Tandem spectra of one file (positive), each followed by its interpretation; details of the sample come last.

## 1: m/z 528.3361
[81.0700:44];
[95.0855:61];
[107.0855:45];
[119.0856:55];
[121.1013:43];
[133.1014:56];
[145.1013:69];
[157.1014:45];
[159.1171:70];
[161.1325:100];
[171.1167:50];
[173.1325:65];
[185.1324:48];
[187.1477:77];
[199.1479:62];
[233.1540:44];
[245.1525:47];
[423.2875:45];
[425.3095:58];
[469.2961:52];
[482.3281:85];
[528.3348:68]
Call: Ion formula probably C28H50NO6S+. (p = 0.73). RT 4.1 min.
Peaks: m/z 81.0700 C6H9+ | m/z 95.0855 C7H11+ | m/z 107.0855 C8H11+ | m/z 119.0856 C9H11+ | m/z 145.1013 C11H13+ | m/z 157.1014 C12H13+ | m/z 159.1171 C12H15+ | m/z 161.1325 C12H17+ | m/z 171.1167 C13H15+ | m/z 173.1325 C13H17+ | m/z 185.1324 C14H17+ | m/z 187.1477 C14H19+ | m/z 199.1479 C15H19+ | m/z 233.1540 C15H21O2+ | m/z 245.1525 C16H21O2+ | m/z 423.2875 C28H39O3+ | m/z 425.3095 C25H45O3S+ | m/z 469.2961 C26H45O5S+ | m/z 482.3281 C27H48NO4S+ | m/z 528.3348 precursor

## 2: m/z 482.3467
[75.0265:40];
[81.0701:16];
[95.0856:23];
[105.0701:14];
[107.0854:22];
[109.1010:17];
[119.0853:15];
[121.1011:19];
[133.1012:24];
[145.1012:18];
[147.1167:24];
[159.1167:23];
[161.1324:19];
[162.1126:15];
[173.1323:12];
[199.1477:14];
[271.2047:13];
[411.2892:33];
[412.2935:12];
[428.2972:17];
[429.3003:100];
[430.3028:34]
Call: C27H48NO6+; most likely C27H44O6 as [M+NH4]+. No structure assigned. A better scan would help confirm this. (p = 0.84). RT 4.1 min.
Peaks: m/z 81.0701 C6H9+ | m/z 95.0856 C7H11+ | m/z 105.0701 C8H9+ | m/z 107.0854 C8H11+ | m/z 109.1010 C8H13+ | m/z 119.0853 C9H11+ | m/z 145.1012 C11H13+ | m/z 147.1167 C11H15+ | m/z 159.1167 C12H15+ | m/z 161.1324 C12H17+ | m/z 162.1126 C7H16NO3+ | m/z 173.1323 C13H17+ | m/z 199.1477 C15H19+ | m/z 411.2892 C27H39O3+ | m/z 429.3003 C27H41O4+

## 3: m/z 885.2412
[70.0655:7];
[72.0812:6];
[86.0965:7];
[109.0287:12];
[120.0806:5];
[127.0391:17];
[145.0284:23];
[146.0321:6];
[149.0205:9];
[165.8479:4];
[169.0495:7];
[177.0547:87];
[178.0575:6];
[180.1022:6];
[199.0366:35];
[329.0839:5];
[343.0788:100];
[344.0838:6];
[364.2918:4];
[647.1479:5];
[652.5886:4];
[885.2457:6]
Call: [M+Na]+ of C40H46O21; a weak lead is COc1cc(C=CC(=O)OCC2OC(COC(C)=O)(OC3OC(COC(C)=O)C(O)C(OC(C)=O)C3OC(C)=O)C(OC(=O)C=Cc3ccc(O)c(OC)c3)C2O)ccc1O or something close to it. (p = 0.53). RT 4.1 min.
Possible structures for C40H46O21 [M+Na]+ (probability): COc1cc(C=CC(=O)OCC2OC(COC(C)=O)(OC3OC(COC(C)=O)C(OC(C)=O)C(O)C3OC(C)=O)C(OC(=O)C=Cc3ccc(O)c(OC)c3)C2O)ccc1O (0.30) | COc1cc(C=CC(=O)OCC2OC(COC(C)=O)(OC3OC(COC(C)=O)C(O)C(OC(C)=O)C3OC(C)=O)C(OC(=O)C=Cc3ccc(O)c(OC)c3)C2O)ccc1O (0.19) | COc1cc(C=CC(=O)OCC2OC(COC(C)=O)(OC3OC(COC(C)=O)C(OC(C)=O)C(OC(C)=O)C3O)C(OC(=O)C=Cc3ccc(O)c(OC)c3)C2O)ccc1O (0.12) | COc1cc(C=CC(=O)OCC2OC(CO)(OC3OC(COC(C)=O)C(OC(C)=O)C(OC(C)=O)C3OC(C)=O)C(OC(=O)C=Cc3ccc(O)c(OC)c3)C2O)ccc1O (0.06) | not listed (0.33)
Peaks: m/z 109.0287 C6H5O2+ | m/z 127.0391 C6H7O3+ | m/z 145.0284 C9H5O2+ | m/z 149.0205 C6H6NaO3+ | m/z 169.0495 C8H9O4+ | m/z 177.0547 C10H9O3+ | m/z 199.0366 C10H8NaO3+ | m/z 329.0839 C12H18NaO9+ | m/z 343.0788 C16H16NaO7+ | m/z 647.1479 C26H31O19+ | m/z 885.2457 precursor

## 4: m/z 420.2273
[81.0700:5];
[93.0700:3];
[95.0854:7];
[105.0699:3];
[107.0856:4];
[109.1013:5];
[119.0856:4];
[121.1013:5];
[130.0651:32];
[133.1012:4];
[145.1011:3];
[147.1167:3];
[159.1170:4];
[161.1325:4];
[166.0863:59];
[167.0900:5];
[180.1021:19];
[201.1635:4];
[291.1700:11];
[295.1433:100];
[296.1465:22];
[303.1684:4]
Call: C25H30N3O3+; most likely C25H29N3O3 as [M+H]+. No structure assigned. (p = 0.79). RT 4.2 min.
Peaks: m/z 81.0700 C6H9+ | m/z 95.0854 C7H11+ | m/z 107.0856 C8H11+ | m/z 109.1013 C8H13+ | m/z 130.0651 C9H8N+ | m/z 159.1170 C12H15+ | m/z 166.0863 C9H12NO2+ | m/z 180.1021 C10H14NO2+ | m/z 201.1635 C15H21+ | m/z 291.1700 C16H23N2O3+ | m/z 295.1433 C18H19N2O2+ | m/z 303.1684 C17H23N2O3+

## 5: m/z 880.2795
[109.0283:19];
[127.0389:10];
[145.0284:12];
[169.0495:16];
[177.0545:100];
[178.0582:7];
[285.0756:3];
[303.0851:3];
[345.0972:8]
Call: [M+NH4]+ of C40H46O21; a weak lead is COc1cc(C=CC(=O)OCC2OC(COC(C)=O)(OC3OC(COC(C)=O)C(O)C(OC(C)=O)C3OC(C)=O)C(OC(=O)C=Cc3ccc(O)c(OC)c3)C2O)ccc1O or something close to it. (p = 0.53). RT 4.2 min.
Possible structures for C40H46O21 [M+NH4]+ (probability): COc1cc(C=CC(=O)OCC2OC(COC(C)=O)(OC3OC(COC(C)=O)C(OC(C)=O)C(O)C3OC(C)=O)C(OC(=O)C=Cc3ccc(O)c(OC)c3)C2O)ccc1O (0.30) | COc1cc(C=CC(=O)OCC2OC(COC(C)=O)(OC3OC(COC(C)=O)C(O)C(OC(C)=O)C3OC(C)=O)C(OC(=O)C=Cc3ccc(O)c(OC)c3)C2O)ccc1O (0.19) | COc1cc(C=CC(=O)OCC2OC(COC(C)=O)(OC3OC(COC(C)=O)C(OC(C)=O)C(OC(C)=O)C3O)C(OC(=O)C=Cc3ccc(O)c(OC)c3)C2O)ccc1O (0.09) | not listed (0.42)
Peaks: m/z 109.0283 C6H5O2+ | m/z 127.0389 C6H7O3+ | m/z 145.0284 C9H5O2+ | m/z 169.0495 C8H9O4+ | m/z 177.0545 C10H9O3+ | m/z 345.0972 C18H17O7+

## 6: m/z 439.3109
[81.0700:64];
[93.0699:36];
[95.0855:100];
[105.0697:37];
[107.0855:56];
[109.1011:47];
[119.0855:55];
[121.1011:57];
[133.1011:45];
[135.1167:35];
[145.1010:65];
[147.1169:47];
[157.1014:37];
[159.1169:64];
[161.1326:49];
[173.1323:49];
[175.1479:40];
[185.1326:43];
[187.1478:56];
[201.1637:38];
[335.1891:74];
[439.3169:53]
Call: By mass alone: 173.1323 C13H17+, 161.1326 C12H17+, 159.1169 C12H15+, 157.1014 C12H13+, 147.1169 C11H15+, 145.1010 C11H13+, 135.1167 C10H15+, 119.0855 C9H11+, 109.1011 C8H13+, 107.0855 C8H11+, 105.0697 C8H9+, 95.0855 C7H11+, 93.0699 C7H9+, 81.0700 C6H9+. RT 4.2 min.

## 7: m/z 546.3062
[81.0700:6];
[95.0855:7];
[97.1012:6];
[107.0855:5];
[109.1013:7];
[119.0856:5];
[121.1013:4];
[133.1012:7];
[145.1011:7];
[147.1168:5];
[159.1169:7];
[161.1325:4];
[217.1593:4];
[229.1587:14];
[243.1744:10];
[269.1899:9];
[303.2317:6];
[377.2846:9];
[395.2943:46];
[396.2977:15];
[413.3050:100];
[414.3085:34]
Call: Ion formula probably C27H48NO8S+. RT 4.2 min.

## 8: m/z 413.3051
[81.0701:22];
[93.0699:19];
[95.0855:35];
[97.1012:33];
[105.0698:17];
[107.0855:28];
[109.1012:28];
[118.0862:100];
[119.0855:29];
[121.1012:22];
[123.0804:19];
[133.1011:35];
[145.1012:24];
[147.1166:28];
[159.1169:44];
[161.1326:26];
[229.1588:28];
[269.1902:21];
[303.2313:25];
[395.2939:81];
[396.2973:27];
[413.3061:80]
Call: Ion formula C27H41O3+; adduct and structure open. (p = 0.92). RT 4.2 min.
Possible structures for C27H40O3 [M+H]+ (probability): Calcipotriol, C=C1C(=CC=C2CCCC3(C)C2CCC3C(C)C=CC(O)C2CC2)CC(O)CC1O (0.10) | not listed (0.90)
Peaks: m/z 81.0701 C6H9+ | m/z 93.0699 C7H9+ | m/z 95.0855 C7H11+ | m/z 97.1012 C7H13+ | m/z 105.0698 C8H9+ | m/z 107.0855 C8H11+ | m/z 109.1012 C8H13+ | m/z 119.0855 C9H11+ | m/z 123.0804 C8H11O+ | m/z 145.1012 C11H13+ | m/z 147.1166 C11H15+ | m/z 159.1169 C12H15+ | m/z 161.1326 C12H17+ | m/z 229.1588 C16H21O+ | m/z 269.1902 C19H25O+ | m/z 303.2313 C20H31O2+ | m/z 395.2939 C27H39O2+ | m/z 413.3061 precursor

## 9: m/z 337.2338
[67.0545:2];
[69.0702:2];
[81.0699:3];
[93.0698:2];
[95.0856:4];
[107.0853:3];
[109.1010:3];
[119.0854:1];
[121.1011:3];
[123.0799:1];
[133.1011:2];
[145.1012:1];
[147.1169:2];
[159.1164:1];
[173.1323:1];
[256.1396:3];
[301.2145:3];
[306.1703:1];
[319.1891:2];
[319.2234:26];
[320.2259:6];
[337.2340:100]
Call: C18H34NaO4+; most likely C18H34O4 as [M+Na]+. No structure assigned. (p = 0.71). RT 4.2 min.
Peaks: m/z 67.0545 C5H7+ | m/z 69.0702 C5H9+ | m/z 81.0699 C6H9+ | m/z 93.0698 C7H9+ | m/z 95.0856 C7H11+ | m/z 107.0853 C8H11+ | m/z 109.1010 C8H13+ | m/z 119.0854 C9H11+ | m/z 123.0799 C8H11O+ | m/z 145.1012 C11H13+ | m/z 147.1169 C11H15+ | m/z 159.1164 C12H15+ | m/z 173.1323 C13H17+ | m/z 319.2234 C18H32NaO3+ | m/z 337.2340 precursor

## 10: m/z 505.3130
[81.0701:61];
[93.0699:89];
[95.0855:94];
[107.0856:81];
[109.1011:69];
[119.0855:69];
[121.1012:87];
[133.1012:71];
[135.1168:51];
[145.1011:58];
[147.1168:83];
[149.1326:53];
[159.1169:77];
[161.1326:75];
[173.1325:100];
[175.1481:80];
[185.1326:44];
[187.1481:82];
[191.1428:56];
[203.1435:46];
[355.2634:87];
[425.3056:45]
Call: C29H45O7+; most likely C29H44O7 as [M+H]+. No structure assigned. (p = 0.75). RT 4.2 min.
Peaks: m/z 81.0701 C6H9+ | m/z 93.0699 C7H9+ | m/z 95.0855 C7H11+ | m/z 107.0856 C8H11+ | m/z 109.1011 C8H13+ | m/z 119.0855 C9H11+ | m/z 135.1168 C10H15+ | m/z 145.1011 C11H13+ | m/z 147.1168 C11H15+ | m/z 149.1326 C11H17+ | m/z 159.1169 C12H15+ | m/z 161.1326 C12H17+ | m/z 173.1325 C13H17+ | m/z 175.1481 C13H19+ | m/z 185.1326 C14H17+ | m/z 187.1481 C14H19+ | m/z 191.1428 C13H19O+ | m/z 203.1435 C14H19O+ | m/z 355.2634 C24H35O2+ | m/z 425.3056 C28H41O3+

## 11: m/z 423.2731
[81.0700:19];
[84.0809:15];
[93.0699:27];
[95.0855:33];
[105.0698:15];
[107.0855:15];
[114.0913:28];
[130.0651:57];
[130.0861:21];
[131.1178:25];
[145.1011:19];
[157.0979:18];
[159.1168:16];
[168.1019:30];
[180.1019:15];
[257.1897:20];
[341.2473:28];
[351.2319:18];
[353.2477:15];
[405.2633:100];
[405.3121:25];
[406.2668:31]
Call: Neutral losses: H2O to 405.2633. By mass alone: 159.1168 C12H15+, 145.1011 C11H13+, 130.0651 C9H8N+, 107.0855 C8H11+, 105.0698 C8H9+, 95.0855 C7H11+, 93.0699 C7H9+, 84.0809 C5H10N+, 81.0700 C6H9+. Formula candidates: C25H35N4O2+, score 0.10. RT 4.2 min.

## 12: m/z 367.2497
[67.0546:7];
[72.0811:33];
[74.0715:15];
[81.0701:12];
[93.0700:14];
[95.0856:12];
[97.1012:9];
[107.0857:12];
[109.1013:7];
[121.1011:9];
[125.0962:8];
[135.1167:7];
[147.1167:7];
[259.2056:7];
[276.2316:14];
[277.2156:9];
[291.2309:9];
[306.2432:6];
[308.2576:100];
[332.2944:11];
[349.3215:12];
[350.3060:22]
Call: Ion formula probably C21H35O5+. A better scan would help confirm this. RT 4.2 min.

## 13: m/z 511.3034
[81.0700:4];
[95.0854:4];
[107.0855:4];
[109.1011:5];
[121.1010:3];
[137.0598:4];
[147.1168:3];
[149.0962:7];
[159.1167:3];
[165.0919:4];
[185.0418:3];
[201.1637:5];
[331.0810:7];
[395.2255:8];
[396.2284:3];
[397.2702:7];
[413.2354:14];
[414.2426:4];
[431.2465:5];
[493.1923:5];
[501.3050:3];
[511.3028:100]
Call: C29H44NaO6+; most likely C29H44O6 as [M+Na]+. No structure assigned. (p = 0.86). RT 4.2 min.
Peaks: m/z 81.0700 C6H9+ | m/z 95.0854 C7H11+ | m/z 107.0855 C8H11+ | m/z 109.1011 C8H13+ | m/z 137.0598 C8H9O2+ | m/z 147.1168 C11H15+ | m/z 149.0962 C10H13O+ | m/z 159.1167 C12H15+ | m/z 165.0919 C10H13O2+ | m/z 185.0418 C6H10NaO5+ | m/z 201.1637 C15H21+ | m/z 397.2702 C24H38NaO3+ | m/z 511.3028 precursor

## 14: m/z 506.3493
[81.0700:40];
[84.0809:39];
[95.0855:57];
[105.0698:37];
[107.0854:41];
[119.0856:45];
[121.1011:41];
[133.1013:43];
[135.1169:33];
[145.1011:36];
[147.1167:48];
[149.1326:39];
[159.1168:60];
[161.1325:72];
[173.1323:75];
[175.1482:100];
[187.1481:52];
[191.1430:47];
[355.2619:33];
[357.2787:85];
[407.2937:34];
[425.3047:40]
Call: By mass alone: 173.1323 C13H17+, 161.1325 C12H17+, 159.1168 C12H15+, 149.1326 C11H17+, 147.1167 C11H15+, 145.1011 C11H13+, 135.1169 C10H15+, 119.0856 C9H11+, 107.0854 C8H11+, 105.0698 C8H9+, 95.0855 C7H11+, 84.0809 C5H10N+, 81.0700 C6H9+. Formula candidates: C29H48NO6+, score 0.32. RT 4.3 min.

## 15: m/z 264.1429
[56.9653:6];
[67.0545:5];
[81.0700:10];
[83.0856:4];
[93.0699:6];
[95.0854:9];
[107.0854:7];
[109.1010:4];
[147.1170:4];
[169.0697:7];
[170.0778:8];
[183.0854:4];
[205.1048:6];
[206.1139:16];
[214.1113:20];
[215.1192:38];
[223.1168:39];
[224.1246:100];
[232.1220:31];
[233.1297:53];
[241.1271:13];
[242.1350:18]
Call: By mass alone: 107.0854 C8H11+, 95.0854 C7H11+, 93.0699 C7H9+, 81.0700 C6H9+, 67.0545 C5H7+. RT 4.3 min.

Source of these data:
Species: Mus musculus
Acquired on: Q Exactive
Study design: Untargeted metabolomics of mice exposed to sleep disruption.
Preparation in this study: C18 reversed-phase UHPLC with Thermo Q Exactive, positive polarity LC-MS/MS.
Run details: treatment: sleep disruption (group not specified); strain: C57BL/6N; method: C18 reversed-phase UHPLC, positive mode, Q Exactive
Project: ONR MouseStudy
Repository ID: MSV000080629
